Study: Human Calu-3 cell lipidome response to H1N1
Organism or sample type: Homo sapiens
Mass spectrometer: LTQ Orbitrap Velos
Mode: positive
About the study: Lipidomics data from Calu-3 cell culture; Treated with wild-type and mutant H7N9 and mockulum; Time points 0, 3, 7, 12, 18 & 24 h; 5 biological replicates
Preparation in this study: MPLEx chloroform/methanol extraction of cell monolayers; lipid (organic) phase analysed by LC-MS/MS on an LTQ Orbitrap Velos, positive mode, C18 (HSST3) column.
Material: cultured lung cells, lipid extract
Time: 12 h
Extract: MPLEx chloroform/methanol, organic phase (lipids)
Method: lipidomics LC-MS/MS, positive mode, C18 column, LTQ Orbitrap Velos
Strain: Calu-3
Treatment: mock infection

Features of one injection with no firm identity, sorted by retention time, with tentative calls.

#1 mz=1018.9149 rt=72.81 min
strong (>30%): 735.7026 [C51H91O2+] 623.6110 [C44H79O+] 736.7415 737.6714 [C49H87NO3+•] 651.7957 625.5118 624.6075 [C43H78NO+]
medium (5-30%): 738.6415 [C48H84NO4+] 653.7711 713.6056 [C46H81O5+] 707.6572 711.7471 709.6301 650.5189 708.7518 [C51H96+•] 715.9153 652.7213 654.6246 679.6136 424.2259 710.6913 626.6946 761.7120 1000.1658 1001.9086 683.6962 1010.1495 527.6832
Which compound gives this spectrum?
Tentative composition C67H120NO5+. Estimated probability 0.56.

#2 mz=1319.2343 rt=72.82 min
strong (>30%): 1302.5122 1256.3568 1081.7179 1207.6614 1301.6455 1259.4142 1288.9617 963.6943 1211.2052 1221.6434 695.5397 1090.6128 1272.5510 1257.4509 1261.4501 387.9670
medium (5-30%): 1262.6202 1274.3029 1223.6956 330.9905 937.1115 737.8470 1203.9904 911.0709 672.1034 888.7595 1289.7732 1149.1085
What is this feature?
Composition C90H160NO4+; not identified further. This ion alone may not settle the call. Much of the strong signal is not assigned to this ion.

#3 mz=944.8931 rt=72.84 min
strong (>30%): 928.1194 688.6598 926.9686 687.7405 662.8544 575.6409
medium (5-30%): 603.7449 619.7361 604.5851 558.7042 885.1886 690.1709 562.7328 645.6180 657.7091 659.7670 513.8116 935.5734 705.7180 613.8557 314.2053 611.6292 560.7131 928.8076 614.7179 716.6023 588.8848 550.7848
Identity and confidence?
Tentative composition C61H116NO5+. What was isolated is the M+2 isotope of that ion.
